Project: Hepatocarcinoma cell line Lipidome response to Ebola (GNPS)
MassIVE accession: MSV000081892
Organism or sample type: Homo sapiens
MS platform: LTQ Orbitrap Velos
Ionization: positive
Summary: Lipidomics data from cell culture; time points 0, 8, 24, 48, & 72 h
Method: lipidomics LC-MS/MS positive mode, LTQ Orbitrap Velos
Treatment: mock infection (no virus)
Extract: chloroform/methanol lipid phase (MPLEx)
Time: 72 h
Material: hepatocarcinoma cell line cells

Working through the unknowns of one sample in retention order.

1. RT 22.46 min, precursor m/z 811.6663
strong (>30%): 184.064 [C11H8N2O+•] 751.631
medium (5-30%): 627.610 752.653 793.738
weak (<5%): 628.690
Assignment: Probably SM 42:3;O2, C47H91N2O6P, as [M+H]+. This scan alone may not settle the call.

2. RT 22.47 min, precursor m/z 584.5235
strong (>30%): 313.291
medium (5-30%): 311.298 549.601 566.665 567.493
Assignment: Ion formula probably C35H70NO5+.

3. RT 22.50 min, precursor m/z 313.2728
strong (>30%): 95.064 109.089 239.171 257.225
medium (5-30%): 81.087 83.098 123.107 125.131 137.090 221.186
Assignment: Ion formula probably C19H37O3+. This scan alone may not settle the call. Some main peaks are unassigned, so the spectrum may be mixed.

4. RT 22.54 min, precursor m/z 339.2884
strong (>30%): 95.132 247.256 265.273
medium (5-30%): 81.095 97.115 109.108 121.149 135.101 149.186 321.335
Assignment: Ion formula C21H39O3+; adduct and structure open. This scan alone may not settle the call. Some main peaks are unassigned, so the spectrum may be mixed.

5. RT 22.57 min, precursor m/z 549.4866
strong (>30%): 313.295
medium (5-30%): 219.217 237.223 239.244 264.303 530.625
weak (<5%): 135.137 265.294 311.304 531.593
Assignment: Ion formula C35H65O4+; adduct and structure open. This scan alone may not settle the call. Some main peaks are unassigned, so the spectrum may be mixed.

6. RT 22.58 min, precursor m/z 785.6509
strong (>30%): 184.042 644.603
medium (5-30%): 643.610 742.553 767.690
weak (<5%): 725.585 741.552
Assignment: Probably SM 40:2;O2, C45H89N2O6P, as [M+H]+.

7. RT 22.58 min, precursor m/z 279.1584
strong (>30%): 149.023 [C8H5O3+]
medium (5-30%): 279.155
weak (<5%): 121.918 123.115 128.914 137.096 [C9H13O+] 139.110 150.023 220.918 261.212
Assignment: Likely formula C16H22O4 ([M+H]+, ion C16H23O4+). Class: Benzene and substituted derivatives. This scan alone may not settle the call.
Ranked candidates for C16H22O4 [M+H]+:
Dibutyl phthalate, CCCCOC(=O)c1ccccc1C(=O)OCCCC 29%
Diisobutyl phthalate, CC(C)COC(=O)c1ccccc1C(=O)OCC(C)C 6%
Octyl hydrogen phthalate, CCCCCCCCOC(=O)c1ccccc1C(=O)O 5%
none of these 60%

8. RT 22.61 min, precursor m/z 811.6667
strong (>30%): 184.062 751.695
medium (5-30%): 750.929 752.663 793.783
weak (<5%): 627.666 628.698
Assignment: Ion formula probably C47H92N2O6P+. This scan alone may not settle the call.

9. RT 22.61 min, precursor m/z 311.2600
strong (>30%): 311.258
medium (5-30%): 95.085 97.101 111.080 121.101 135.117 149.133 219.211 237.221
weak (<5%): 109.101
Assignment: Small ions: 149.133 C11H17+, 135.117 C10H15+, 121.101 C9H13+, 111.080 C7H11O+, 109.101 C8H13+, 97.101 C7H13+, 95.085 C7H11+. No confident formula. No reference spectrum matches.

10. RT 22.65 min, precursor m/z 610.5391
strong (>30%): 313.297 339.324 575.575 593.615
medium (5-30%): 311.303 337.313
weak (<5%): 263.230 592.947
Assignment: Ion formula C37H72NO5+; adduct and structure open. This scan alone may not settle the call.

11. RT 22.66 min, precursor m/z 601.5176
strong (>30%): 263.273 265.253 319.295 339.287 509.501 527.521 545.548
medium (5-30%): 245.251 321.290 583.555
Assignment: Ion formula probably C39H69O4+.

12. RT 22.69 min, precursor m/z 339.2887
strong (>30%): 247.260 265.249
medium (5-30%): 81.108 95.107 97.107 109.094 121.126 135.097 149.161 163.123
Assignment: Ion formula probably C21H39O3+. This scan alone may not settle the call. Some main peaks are unassigned, so the spectrum may be mixed.

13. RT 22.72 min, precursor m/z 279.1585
strong (>30%): 149.023 [C8H5O3+]
medium (5-30%): 279.156 [C16H23O4+ (precursor)]
weak (<5%): 95.085 121.100 [C9H13+] 123.118 126.169 139.876 168.132 261.220
Assignment: [M+H]+ of C16H22O4; a weak lead is Dibutyl phthalate, CCCCOC(=O)c1ccccc1C(=O)OCCCC or something close to it. Class: Benzene and substituted derivatives.
Ranked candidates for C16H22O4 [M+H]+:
Dibutyl phthalate, CCCCOC(=O)c1ccccc1C(=O)OCCCC 51%
Diisobutyl phthalate, CC(C)COC(=O)c1ccccc1C(=O)OCC(C)C 7%
MEHP, CCCCC(CC)COC(=O)c1ccccc1C(=O)O 5%
none of these 37%

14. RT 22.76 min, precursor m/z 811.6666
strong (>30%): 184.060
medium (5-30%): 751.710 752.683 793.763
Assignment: Ion formula C47H92N2O6P+; adduct and structure open. This scan alone may not settle the call.

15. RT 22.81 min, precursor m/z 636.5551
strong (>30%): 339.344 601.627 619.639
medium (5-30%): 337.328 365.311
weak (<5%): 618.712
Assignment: Likely inorganic or metal-containing ion. This scan alone may not settle the call.

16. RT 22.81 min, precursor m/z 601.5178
strong (>30%): 601.519 [C39H69O4+ (precursor)]
medium (5-30%): 95.085 [C7H11+] 97.101 [C7H13+] 109.101 [C8H13+] 121.101 [C9H13+] 123.117 [C9H15+] 135.117 [C10H15+] 265.253 [C18H33O+] 339.289 [C21H39O3+] 545.493 [C36H65O3+ (loss of C3H4O)]
Assignment: Likely formula C39H70O5 ([M+H-H2O]+, ion C39H69O4+).

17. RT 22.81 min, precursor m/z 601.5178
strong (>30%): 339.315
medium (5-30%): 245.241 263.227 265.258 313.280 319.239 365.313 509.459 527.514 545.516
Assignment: Ion formula probably C39H69O4+. This scan alone may not settle the call. Some main peaks are unassigned, so the spectrum may be mixed.

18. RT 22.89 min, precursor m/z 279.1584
strong (>30%): 149.023 [C8H5O3+]
medium (5-30%): 279.155
weak (<5%): 106.083 114.111
Assignment: Likely formula C16H22O4 ([M+H]+, ion C16H23O4+). Class: Benzene and substituted derivatives.
Ranked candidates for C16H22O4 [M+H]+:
Dibutyl phthalate, CCCCOC(=O)c1ccccc1C(=O)OCCCC 27%
Octyl hydrogen phthalate, CCCCCCCCOC(=O)c1ccccc1C(=O)O 8%
Diisobutyl phthalate, CC(C)COC(=O)c1ccccc1C(=O)OCC(C)C 7%
none of these 58%

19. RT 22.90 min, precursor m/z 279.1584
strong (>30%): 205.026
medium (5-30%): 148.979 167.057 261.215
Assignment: Ion formula C16H23O4+; adduct and structure open. This scan alone may not settle the call. Some main peaks are unassigned, so the spectrum may be mixed.

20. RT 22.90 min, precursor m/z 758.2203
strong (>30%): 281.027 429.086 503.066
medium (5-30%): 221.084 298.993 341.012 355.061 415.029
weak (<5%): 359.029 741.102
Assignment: Likely siloxane background ion. This scan alone may not settle the call.

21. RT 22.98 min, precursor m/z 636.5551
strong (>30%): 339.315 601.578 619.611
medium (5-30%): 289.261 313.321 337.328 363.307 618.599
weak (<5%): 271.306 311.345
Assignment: Likely inorganic or metal-containing ion.

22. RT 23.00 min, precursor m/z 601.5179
strong (>30%): 95.085 [C7H11+] 601.519 [C39H69O4+ (precursor)]
medium (5-30%): 97.101 [C7H13+] 109.101 [C8H13+] 121.101 [C9H13+] 123.117 [C9H15+] 135.117 [C10H15+] 262.253 289.253 [C20H33O+] 339.290 [C21H39O3+]
Assignment: Ion formula probably C39H69O4+.

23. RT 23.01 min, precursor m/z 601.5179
strong (>30%): 339.326 [C22H43O2+]
medium (5-30%): 262.300 313.305 337.317 345.315 [C24H41O+] 509.521 527.558 545.555 582.673 583.633
Assignment: Ion formula probably C39H69O4+. This scan alone may not settle the call.

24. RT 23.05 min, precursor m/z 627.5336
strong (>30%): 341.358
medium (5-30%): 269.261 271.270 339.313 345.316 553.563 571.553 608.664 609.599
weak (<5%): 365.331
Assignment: Ion formula C41H71O4+; adduct and structure open. This scan alone may not settle the call. Some main peaks are unassigned, so the spectrum may be mixed.

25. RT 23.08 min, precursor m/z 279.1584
strong (>30%): 149.023 [C8H5O3+]
medium (5-30%): 137.097 [C9H13O+] 279.156 [C16H23O4+ (precursor)]
weak (<5%): 243.210 264.243
Assignment: Likely formula C16H22O4 ([M+H]+, ion C16H23O4+). Class: Benzene and substituted derivatives.
Ranked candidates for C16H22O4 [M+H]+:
Dibutyl phthalate, CCCCOC(=O)c1ccccc1C(=O)OCCCC 30%
Diisobutyl phthalate, CC(C)COC(=O)c1ccccc1C(=O)OCC(C)C 9%
Octyl hydrogen phthalate, CCCCCCCCOC(=O)c1ccccc1C(=O)O 6%
Butyl isobutyl phthalate, CCCCOC(=O)c1ccccc1C(=O)OCC(C)C 4%
2-Methyl butyl propyl phthalate, CCCOC(=O)c1ccccc1C(=O)OCC(C)CC 3%
none of these 48%

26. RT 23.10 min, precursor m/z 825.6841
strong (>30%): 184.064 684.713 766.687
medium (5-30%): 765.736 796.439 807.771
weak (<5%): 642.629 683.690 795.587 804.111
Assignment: Ion formula probably C48H94N2O6P+. This scan alone may not settle the call.

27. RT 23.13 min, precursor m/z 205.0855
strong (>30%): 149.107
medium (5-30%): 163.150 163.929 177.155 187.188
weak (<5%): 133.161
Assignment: Ion formula C12H13O3+; adduct and structure open. This scan alone may not settle the call. Some main peaks are unassigned, so the spectrum may be mixed.

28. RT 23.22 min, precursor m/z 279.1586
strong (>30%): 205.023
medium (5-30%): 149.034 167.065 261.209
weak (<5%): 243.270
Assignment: Ion formula C16H23O4+; adduct and structure open. This scan alone may not settle the call. Some main peaks are unassigned, so the spectrum may be mixed.

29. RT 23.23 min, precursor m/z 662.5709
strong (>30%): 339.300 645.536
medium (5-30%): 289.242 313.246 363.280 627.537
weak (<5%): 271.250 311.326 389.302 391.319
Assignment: Ion formula C41H76NO5+; adduct and structure open. This scan alone may not settle the call.

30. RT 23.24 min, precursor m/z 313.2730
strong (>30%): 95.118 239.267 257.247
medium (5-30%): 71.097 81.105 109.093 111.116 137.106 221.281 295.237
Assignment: Ion formula probably C19H37O3+. Some main peaks are unassigned, so the spectrum may be mixed.

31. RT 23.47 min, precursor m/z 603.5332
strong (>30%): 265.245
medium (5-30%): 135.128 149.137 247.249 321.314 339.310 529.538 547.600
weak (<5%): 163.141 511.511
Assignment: Ion formula probably C39H71O4+. Some main peaks are unassigned, so the spectrum may be mixed.

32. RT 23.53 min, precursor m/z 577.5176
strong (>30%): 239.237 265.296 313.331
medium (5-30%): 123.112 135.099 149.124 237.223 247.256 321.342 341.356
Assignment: Ion formula probably C37H69O4+.

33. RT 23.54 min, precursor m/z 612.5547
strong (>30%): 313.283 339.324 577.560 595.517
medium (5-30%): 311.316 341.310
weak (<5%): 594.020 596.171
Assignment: Ion formula probably C37H74NO5+.

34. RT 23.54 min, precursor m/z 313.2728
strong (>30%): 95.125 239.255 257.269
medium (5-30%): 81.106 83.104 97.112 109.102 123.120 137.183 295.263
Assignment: Ion formula probably C19H37O3+. May be an in-source fragment. Some main peaks are unassigned, so the spectrum may be mixed.
